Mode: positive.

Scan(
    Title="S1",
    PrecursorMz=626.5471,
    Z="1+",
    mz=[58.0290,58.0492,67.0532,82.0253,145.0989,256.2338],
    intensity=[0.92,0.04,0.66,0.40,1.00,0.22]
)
Small ions: 67.0532 C5H7+, 58.0290 C2H4NO+. No formula scored well. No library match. It comes off at 770 s.

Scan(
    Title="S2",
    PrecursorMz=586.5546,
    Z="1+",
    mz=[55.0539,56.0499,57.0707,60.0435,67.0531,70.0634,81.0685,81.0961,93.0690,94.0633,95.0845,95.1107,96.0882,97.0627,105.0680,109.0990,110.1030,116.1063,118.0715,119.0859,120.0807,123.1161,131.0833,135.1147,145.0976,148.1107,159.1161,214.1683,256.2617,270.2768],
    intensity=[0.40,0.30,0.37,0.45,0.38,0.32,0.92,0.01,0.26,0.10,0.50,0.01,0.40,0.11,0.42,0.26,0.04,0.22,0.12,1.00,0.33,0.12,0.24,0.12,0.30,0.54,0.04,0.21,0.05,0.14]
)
Small ions: 148.1107 C10H14N+, 119.0859 C9H11+, 95.0845 C7H11+, 60.0435 C2H6NO+, 55.0539 C4H7+. No formula scored well. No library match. It comes off at 767 s.

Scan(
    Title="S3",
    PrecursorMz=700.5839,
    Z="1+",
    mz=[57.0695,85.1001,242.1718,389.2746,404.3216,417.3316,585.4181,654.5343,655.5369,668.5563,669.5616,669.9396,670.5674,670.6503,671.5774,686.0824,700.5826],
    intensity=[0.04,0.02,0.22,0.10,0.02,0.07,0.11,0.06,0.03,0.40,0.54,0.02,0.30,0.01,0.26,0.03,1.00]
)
Precursor loses CH4O to 668.5563. Small ions: 57.0695 C4H9+. Tentative formulas, best first: C39H78N3O7+ (71% of fragment height). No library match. It comes off at 775 s.

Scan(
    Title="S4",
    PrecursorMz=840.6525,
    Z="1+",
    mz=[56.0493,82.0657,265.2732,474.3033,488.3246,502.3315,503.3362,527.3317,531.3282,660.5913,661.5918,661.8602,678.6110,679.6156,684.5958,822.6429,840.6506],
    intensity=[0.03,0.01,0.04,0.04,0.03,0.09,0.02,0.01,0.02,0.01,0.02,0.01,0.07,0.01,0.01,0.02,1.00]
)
Small ions: 82.0657 C5H8N+, 56.0493 C3H6N+. No formula scored well. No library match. It comes off at 769 s.

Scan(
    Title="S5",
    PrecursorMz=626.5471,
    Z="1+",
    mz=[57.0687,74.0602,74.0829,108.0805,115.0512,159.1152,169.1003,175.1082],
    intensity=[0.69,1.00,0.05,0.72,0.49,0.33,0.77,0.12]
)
Small ions: 169.1003 C13H13+, 108.0805 C7H10N+, 74.0602 C3H8NO+. No formula scored well. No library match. It comes off at 774 s.

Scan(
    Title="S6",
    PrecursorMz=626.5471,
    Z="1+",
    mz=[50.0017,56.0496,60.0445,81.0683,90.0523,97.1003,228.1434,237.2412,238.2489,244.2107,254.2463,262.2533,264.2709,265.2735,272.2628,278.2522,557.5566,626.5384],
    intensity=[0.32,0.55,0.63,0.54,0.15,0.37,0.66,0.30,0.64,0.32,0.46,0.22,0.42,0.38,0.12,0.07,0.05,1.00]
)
Small ions: 97.1003 C7H13+, 60.0445 C2H6NO+, 56.0496 C3H6N+. No formula scored well. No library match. It comes off at 775 s.

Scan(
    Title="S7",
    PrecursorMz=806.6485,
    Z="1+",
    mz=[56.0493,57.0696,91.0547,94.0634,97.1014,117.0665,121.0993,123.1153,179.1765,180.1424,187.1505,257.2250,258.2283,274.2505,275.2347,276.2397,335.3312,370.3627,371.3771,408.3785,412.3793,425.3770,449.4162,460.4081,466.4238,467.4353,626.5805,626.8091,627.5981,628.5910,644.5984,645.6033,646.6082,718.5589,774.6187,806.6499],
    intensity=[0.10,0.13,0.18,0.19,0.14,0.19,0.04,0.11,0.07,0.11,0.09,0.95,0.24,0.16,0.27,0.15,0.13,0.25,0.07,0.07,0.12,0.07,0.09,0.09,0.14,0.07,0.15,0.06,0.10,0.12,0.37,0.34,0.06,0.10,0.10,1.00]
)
Precursor loses CH4O to 774.6187, C6H12O6 to 626.5805. Small ions: 97.1014 C7H13+, 91.0547 C7H7+, 57.0696 C4H9+, 56.0493 C3H6N+. No formula scored well. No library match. It comes off at 771 s.

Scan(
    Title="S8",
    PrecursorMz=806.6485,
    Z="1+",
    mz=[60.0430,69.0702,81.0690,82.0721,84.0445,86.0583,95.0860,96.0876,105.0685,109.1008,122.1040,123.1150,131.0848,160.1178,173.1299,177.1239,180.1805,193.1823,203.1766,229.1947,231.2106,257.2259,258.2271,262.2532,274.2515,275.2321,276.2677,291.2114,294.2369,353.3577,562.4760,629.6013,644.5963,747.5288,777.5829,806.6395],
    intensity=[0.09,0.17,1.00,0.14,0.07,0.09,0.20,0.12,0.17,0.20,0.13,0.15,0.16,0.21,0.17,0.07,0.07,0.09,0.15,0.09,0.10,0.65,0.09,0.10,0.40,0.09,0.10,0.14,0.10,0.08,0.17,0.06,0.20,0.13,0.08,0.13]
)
Precursor loses C6H10O5 to 644.5963. Small ions: 131.0848 C10H11+, 109.1008 C8H13+, 95.0860 C7H11+, 81.0690 C6H9+, 69.0702 C5H9+. No formula scored well. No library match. It comes off at 771 s.

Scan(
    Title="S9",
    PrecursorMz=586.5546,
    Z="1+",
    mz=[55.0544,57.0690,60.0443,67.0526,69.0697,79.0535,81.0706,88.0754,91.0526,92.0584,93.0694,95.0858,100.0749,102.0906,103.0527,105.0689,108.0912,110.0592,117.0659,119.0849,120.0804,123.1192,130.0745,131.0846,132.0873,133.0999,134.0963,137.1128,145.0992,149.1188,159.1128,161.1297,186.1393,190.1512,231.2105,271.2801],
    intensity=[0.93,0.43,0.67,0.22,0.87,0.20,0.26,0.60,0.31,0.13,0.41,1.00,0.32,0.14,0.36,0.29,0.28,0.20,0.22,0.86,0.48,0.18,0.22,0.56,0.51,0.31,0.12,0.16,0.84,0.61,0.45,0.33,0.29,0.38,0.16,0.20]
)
Small ions: 119.0849 C9H11+, 95.0858 C7H11+, 69.0697 C5H9+, 60.0443 C2H6NO+, 55.0544 C4H7+. Tentative formulas, best first: C39H72NO2+ (68% of fragment height). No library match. It comes off at 766 s.

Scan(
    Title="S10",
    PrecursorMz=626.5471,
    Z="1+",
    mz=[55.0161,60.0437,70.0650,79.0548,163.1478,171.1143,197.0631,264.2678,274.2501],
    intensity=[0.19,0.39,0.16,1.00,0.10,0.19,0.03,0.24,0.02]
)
Small ions: 163.1478 C12H19+, 79.0548 C6H7+, 70.0650 C4H8N+, 60.0437 C2H6NO+. No formula scored well. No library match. It comes off at 766 s.

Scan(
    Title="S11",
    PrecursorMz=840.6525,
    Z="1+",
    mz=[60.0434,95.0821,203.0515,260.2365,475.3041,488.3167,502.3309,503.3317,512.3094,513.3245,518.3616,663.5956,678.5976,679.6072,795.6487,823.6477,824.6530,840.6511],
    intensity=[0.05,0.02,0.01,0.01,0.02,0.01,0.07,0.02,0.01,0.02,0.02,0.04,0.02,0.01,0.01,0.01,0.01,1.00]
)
Precursor loses C6H10O5 to 678.5976. Best ion formula, uncertain: C46H91NNaO10+. It comes off at 773 s.

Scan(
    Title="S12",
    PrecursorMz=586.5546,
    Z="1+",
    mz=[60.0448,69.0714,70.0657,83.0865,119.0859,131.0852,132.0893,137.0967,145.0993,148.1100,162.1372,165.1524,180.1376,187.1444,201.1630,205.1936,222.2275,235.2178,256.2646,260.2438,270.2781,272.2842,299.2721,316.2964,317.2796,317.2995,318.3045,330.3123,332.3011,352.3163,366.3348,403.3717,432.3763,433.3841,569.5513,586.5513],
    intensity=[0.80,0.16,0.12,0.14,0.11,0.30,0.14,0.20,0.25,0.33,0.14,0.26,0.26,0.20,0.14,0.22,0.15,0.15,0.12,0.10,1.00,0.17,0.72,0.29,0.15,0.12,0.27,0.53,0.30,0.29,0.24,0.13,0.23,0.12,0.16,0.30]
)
Small ions: 131.0852 C10H11+, 119.0859 C9H11+, 70.0657 C4H8N+, 60.0448 C2H6NO+. Tentative formulas, best first: C39H72NO2+ (45% of fragment height). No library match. It comes off at 766 s.

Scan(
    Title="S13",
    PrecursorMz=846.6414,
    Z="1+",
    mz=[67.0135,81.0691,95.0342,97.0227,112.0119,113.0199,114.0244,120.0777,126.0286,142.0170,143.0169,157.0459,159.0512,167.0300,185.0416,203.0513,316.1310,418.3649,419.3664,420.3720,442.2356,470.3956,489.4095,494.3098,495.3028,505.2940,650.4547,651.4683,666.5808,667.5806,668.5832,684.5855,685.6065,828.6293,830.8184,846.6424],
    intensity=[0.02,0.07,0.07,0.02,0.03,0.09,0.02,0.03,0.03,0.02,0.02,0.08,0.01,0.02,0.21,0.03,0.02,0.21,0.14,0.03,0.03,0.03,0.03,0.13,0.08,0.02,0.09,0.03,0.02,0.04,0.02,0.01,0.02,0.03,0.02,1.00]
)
Precursor loses H2O to 828.6293. Small ions: 95.0342 C3H3N4+, 81.0691 C6H9+. No formula scored well. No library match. It comes off at 775 s.

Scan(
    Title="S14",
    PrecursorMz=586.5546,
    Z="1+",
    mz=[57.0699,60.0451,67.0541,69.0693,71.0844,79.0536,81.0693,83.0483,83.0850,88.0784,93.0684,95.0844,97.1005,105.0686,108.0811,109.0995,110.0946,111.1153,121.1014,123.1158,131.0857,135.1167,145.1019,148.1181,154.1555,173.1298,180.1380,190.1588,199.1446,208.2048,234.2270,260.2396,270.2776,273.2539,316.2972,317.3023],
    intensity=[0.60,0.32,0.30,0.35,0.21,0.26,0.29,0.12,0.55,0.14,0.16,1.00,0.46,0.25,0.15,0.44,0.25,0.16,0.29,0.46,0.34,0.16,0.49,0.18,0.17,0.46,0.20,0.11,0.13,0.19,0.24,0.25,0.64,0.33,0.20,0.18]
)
Small ions: 123.1158 C9H15+, 97.1005 C7H13+, 95.0844 C7H11+, 83.0850 C6H11+, 57.0699 C4H9+. Tentative formulas, best first: C39H72NO2+ (67% of fragment height). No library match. It comes off at 767 s.

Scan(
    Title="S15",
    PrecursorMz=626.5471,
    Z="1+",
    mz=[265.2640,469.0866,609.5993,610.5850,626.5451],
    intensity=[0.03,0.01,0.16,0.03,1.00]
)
Reads as inorganic or metal-containing ion. It comes off at 773 s.

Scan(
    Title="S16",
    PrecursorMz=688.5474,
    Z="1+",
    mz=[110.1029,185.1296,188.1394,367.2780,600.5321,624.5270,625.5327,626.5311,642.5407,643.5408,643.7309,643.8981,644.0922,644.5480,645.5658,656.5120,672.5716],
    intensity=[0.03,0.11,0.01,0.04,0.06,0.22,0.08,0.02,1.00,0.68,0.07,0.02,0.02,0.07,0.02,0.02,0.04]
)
Precursor loses CH2O2 to 642.5407, CH2O2 + H2O to 624.5270. No formula scored well. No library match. It comes off at 766 s.

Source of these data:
Species: Tunicata
Mass spectrometer: 6545 Q-TOF LC/MS
Preparation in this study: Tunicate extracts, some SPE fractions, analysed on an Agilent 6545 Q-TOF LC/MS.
Method: Agilent 6545 Q-TOF LC/MS
Material: tunicate
Project: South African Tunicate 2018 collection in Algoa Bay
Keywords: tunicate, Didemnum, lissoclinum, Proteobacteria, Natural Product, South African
